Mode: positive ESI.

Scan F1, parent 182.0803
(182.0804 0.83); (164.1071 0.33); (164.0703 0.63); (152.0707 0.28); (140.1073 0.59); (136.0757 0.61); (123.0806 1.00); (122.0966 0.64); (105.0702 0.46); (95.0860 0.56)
Tentative composition C9H12NO3+. A better scan would help confirm this. RT = 6.3 min.
Fragment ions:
95.0860 C7H11+ (C2HNO3 lost)
105.0702 C8H9+ (CH3NO3 lost)
123.0806 C8H11O+ (CHNO2 lost)
136.0757 C8H10NO+ (CH2O2 lost)
152.0707 C8H10NO2+ (CH2O lost)
164.0703 C9H10NO2+ (H2O lost)
182.0804 C9H12NO3+ precursor

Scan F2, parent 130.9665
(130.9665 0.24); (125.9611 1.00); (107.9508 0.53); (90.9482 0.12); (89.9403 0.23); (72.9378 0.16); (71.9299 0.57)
Reads as inorganic or metal-containing ion. RT = 6.4 min

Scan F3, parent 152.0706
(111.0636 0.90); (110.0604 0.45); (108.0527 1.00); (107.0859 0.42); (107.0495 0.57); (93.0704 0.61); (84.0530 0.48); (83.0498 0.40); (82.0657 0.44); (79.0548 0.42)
Composition C8H10NO2+; not identified further. RT = 6.7 min

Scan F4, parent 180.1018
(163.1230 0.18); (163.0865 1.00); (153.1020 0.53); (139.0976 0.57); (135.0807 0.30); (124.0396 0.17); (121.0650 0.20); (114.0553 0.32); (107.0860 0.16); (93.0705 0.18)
Likely formula C10H13NO2 ([M+H]+, ion C10H14NO2+). Much of the strong signal is not assigned to this ion. RT = 6.5 min

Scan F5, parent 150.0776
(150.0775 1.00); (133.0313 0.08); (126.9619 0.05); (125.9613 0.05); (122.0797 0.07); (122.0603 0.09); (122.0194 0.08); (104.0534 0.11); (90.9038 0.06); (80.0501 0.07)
Tentative composition C6H8N5+. RT = 6.5 min

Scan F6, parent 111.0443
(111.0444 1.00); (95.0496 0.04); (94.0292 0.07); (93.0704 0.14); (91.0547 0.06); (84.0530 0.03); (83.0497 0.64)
Likely formula C6H6O2 ([M+H]+, ion C6H7O2+). RT = 6.5 min.
Candidates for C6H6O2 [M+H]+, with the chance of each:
Resorcinol, Oc1cccc(O)c1: 0.12
Catechol, Oc1ccccc1O: 0.08
Hydroquinone, Oc1ccc(O)cc1: 0.07
something else: 0.73
Fragment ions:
83.0497 C5H7O+ (CO lost)
111.0444 C6H7O2+ precursor

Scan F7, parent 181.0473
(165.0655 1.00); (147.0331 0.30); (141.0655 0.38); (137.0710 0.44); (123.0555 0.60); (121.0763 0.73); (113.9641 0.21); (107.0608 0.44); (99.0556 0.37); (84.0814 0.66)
By mass alone: 123.0555 C6H7N2O+, 107.0608 C6H7N2+, 99.0556 C4H7N2O+. RT = 6.3 min

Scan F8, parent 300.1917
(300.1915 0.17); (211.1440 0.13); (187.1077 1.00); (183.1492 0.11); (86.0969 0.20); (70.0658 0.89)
Likely formula C14H25N3O4 ([M+H]+, ion C14H26N3O4+). Class: Carboxylic acids and derivatives. RT = 6.7 min.
Candidates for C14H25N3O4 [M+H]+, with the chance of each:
Ile-Pro-Ala, CCC(C)C(N)C(=O)N1CCCC1C(=O)NC(C)C(=O)O: 0.16
Leu-Pro-Ala, CC(C)CC(N)C(=O)N1CCCC1C(=O)NC(C)C(=O)O: 0.11
something else: 0.73
Fragment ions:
70.0658 C4H8N+
86.0969 C5H12N+
183.1492 C10H19N2O+
187.1077 C8H15N2O3+
211.1440 C11H19N2O2+ (C3H7NO2 lost)
300.1915 C14H26N3O4+ precursor

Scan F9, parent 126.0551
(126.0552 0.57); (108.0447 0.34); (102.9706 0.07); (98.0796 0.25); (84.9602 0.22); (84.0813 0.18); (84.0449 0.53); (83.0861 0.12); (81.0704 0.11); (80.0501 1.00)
Likely formula C6H7NO2 ([M+H]+, ion C6H8NO2+). RT = 6.5 min.
Candidates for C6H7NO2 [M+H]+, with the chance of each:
4-Aminocatechol, Nc1ccc(O)c(O)c1: 0.19
something else: 0.81
Fragment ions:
80.0501 C5H6N+ (CH2O2 lost)
84.0449 C4H6NO+ (C2H2O lost)
108.0447 C6H6NO+ (H2O lost)
126.0552 C6H8NO2+ precursor

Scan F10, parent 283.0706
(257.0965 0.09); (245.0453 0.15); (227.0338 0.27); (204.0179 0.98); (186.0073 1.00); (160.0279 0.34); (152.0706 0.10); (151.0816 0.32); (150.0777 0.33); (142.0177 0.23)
By mass alone: 152.0706 C8H10NO2+, 150.0777 C6H8N5+. RT = 6.7 min

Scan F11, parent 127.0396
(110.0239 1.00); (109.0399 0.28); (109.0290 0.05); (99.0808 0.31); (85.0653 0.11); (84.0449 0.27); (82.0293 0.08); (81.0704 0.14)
Composition C6H7O3+; not identified further. RT = 6.3 min

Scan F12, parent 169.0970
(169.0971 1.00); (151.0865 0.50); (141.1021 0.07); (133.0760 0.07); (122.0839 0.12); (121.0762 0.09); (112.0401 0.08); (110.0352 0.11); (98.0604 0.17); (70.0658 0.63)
[M+H]+ of C8H12N2O2; best candidate, uncertain: Cyclo(-Ala-Pro), CC1N=C(O)C2CCCN2C1=O. RT = 6.4 min.
Candidates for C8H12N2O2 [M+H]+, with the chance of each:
Cyclo(-Ala-Pro), CC1N=C(O)C2CCCN2C1=O: 0.53
N-ethenyl-N-[2-[ethenyl(formyl)amino]ethyl]formamide, C=CN(C=O)CCN(C=C)C=O: 0.03
3-[2-[[(Z)-3-oxoprop-1-enyl]amino]ethylamino]prop-2-enal, O=CC=CNCCNC=CC=O: 0.03
something else: 0.41
Fragment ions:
70.0658 C4H8N+ (C4H5NO2 lost)
98.0604 C5H8NO+ (C3H5NO lost)
112.0401 C5H6NO2+ (C3H7N lost)
121.0762 C7H9N2+ (CH4O2 lost)
122.0839 C7H10N2+•
133.0760 C8H9N2+ (2 H2O lost)
141.1021 C7H13N2O+ (CO lost)
151.0865 C8H11N2O+ (H2O lost)
169.0971 C8H13N2O2+ precursor

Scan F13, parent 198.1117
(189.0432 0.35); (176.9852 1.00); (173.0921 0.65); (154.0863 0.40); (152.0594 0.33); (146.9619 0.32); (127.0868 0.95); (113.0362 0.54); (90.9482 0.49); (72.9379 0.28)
Composition C10H16NO3+; not identified further. A better scan would help confirm this. Much of the strong signal is not assigned to this ion. RT = 6.7 min

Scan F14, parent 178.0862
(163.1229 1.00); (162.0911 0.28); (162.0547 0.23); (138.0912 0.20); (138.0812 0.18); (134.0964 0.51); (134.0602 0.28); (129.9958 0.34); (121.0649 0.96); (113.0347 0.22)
Tentative composition C10H12NO2+. RT = 6.5 min.
Fragment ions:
121.0649 C8H9O+ (C2H3NO lost)
134.0602 C8H8NO+ (C2H4O lost)
134.0964 C9H12N+ (CO2 lost)
162.0547 C9H8NO2+ (CH4 lost)

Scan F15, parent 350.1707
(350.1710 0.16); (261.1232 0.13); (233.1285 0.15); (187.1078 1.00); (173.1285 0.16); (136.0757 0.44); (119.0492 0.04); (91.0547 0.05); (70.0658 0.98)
Tentatively Tyr-Pro-Ala, CC(NC(=O)C1CCCN1C(=O)C(N)Cc1ccc(O)cc1)C(=O)O or a related isomer (C17H23N3O5, [M+H]+). RT = 6.5 min.
Candidates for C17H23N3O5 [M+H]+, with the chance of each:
Tyr-Pro-Ala, CC(NC(=O)C1CCCN1C(=O)C(N)Cc1ccc(O)cc1)C(=O)O: 0.64
something else: 0.36
Fragment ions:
70.0658 C4H8N+
91.0547 C7H7+
119.0492 C8H7O+
136.0757 C8H10NO+
173.1285 C8H17N2O2+
187.1078 C8H15N2O3+
233.1285 C13H17N2O2+
261.1232 C14H17N2O3+ (C3H7NO2 lost)
350.1710 C17H24N3O5+ precursor

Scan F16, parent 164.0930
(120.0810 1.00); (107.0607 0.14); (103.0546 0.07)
By mass alone: 120.0810 C8H10N+, 107.0607 C6H7N2+, 103.0546 C8H7+. RT = 6.6 min

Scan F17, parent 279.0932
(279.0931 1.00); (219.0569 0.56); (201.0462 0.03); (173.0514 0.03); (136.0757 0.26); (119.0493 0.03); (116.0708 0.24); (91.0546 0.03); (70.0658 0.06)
By mass alone: 136.0757 C8H10NO+. Tentative formulas, best first: C14H13F2N2O2+, score 0.18. RT = 6.5 min

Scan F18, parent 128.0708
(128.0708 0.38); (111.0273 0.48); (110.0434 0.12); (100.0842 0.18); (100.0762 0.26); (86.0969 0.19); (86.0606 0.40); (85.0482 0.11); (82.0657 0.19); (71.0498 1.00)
Likely formula C6H9NO2 ([M+H]+, ion C6H10NO2+). A better scan would help confirm this. RT = 6.3 min.
Candidates, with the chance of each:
5-Methylfurfural, Cc1ccc(C=O)o1 as [M+NH4]+: 0.17
4-acetylpyrrolidin-3-one, CC(=O)C1CNCC1=O as [M+H]+: 0.04
something else: 0.79
Fragment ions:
71.0498 C4H7O+ (C2H3NO lost)
82.0657 C5H8N+ (CH2O2 lost)
86.0606 C4H8NO+ (C2H2O lost)
100.0762 C5H10NO+ (CO lost)
128.0708 C6H10NO2+ precursor

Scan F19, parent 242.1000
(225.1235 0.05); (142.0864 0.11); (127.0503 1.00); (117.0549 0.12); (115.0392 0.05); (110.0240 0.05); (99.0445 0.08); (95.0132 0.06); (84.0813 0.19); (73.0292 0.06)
Composition C9H17NNaO5+; not identified further. A better scan would help confirm this. Much of the strong signal is not assigned to this ion. RT = 6.3 min

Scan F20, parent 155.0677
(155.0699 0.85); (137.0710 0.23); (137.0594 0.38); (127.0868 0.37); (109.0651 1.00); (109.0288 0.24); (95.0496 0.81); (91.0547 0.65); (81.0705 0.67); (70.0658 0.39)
By mass alone: 109.0288 C6H5O2+. RT = 6.5 min

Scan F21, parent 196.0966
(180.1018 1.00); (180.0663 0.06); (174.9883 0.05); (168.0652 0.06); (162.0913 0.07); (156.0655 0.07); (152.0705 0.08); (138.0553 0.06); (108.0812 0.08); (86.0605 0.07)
Composition C10H14NO3+; not identified further. RT = 6.4 min

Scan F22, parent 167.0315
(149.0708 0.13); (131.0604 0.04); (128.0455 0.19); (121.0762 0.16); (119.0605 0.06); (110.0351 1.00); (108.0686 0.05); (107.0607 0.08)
Composition C6H8NaO4+; not identified further. Another ion of the same compound would help confirm this. RT = 6.6 min

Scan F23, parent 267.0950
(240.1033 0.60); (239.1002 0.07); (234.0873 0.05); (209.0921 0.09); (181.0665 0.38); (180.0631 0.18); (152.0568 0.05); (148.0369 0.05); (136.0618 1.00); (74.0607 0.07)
Likely formula C10H16N2O5 ([M+Na]+, ion C10H16N2NaO5+). Another ion of the same compound would help confirm this. RT = 6.7 min.
Fragment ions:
74.0607 C3H8NO+
148.0369 C6H7NNaO2+
180.0631 C7H11NNaO3+ (C3H5NO2 lost)
209.0921 C10H13N2O3+ (H3NaO2 lost)
239.1002 C9H16N2NaO4+ (CO lost)

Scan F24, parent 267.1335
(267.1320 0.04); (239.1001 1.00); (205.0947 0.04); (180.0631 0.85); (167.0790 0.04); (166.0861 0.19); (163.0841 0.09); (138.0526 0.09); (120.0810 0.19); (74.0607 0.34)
Composition C13H19N2O4+; not identified further. Much of the strong signal is not assigned to this ion. RT = 6.3 min

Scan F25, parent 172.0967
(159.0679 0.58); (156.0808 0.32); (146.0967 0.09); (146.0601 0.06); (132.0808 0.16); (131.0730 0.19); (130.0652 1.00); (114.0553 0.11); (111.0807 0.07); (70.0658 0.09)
Composition C8H14NO3+; not identified further. A better scan would help confirm this. Much of the strong signal is not assigned to this ion. RT = 6.4 min

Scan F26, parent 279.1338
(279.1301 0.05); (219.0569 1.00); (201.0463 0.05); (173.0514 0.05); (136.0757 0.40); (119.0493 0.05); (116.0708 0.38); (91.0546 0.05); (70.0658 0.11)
Tentative composition C14H19N2O4+. RT = 6.5 min

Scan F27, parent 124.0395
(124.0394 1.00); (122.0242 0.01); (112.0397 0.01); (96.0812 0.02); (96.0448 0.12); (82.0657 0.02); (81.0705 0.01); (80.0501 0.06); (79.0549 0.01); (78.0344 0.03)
Likely nicotinic acid, O=C(O)c1cccnc1 or a close isomer (C6H5NO2, [M+H]+). Class: Pyridines and derivatives. RT = 6.5 min.
Candidates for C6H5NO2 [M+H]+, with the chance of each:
nicotinic acid, O=C(O)c1cccnc1: 0.36
Isonicotinic acid, O=C(O)c1ccncc1: 0.07
1,4-dihydrofuro[3,4-b]pyrrol-6-one, O=C1OCc2cc[nH]c21: 0.03
something else: 0.54
Fragment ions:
78.0344 C5H4N+ (CH2O2 lost)
80.0501 C5H6N+ (CO2 lost)
96.0448 C5H6NO+ (CO lost)
124.0394 C6H6NO2+ precursor

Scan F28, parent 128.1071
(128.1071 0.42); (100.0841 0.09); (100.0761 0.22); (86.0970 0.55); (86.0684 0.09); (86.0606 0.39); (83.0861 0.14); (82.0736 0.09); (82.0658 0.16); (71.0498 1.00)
Likely formula C7H13NO ([M+H]+, ion C7H14NO+). RT = 6.5 min.
Fragment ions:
71.0498 C4H7O+ (C3H7N lost)
82.0658 C5H8N+ (C2H6O lost)
83.0861 C6H11+ (CH3NO lost)
86.0606 C4H8NO+ (C3H6 lost)
86.0970 C5H12N+ (C2H2O lost)
100.0761 C5H10NO+ (C2H4 lost)
128.1071 C7H14NO+ precursor

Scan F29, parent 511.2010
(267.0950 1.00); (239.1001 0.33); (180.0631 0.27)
Tentative composition C20H32N4NaO10+. RT = 6.6 min.
Fragment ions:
180.0631 C7H11NNaO3+
239.1001 C9H16N2NaO4+
267.0950 C10H16N2NaO5+

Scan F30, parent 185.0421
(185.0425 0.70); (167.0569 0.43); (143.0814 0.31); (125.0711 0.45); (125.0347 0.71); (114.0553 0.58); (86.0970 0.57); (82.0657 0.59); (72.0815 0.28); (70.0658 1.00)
By mass alone: 125.0347 C5H5N2O2+. RT = 6.3 min

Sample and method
Species named by the depositors: Streptomyces
Instrument: Q Exactive
Study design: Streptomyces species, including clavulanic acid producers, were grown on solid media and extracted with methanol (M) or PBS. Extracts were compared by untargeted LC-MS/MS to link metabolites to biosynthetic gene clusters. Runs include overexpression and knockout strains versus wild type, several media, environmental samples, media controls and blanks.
Medium: MYM
Extract: methanol
Genotype: wild type
Dataset: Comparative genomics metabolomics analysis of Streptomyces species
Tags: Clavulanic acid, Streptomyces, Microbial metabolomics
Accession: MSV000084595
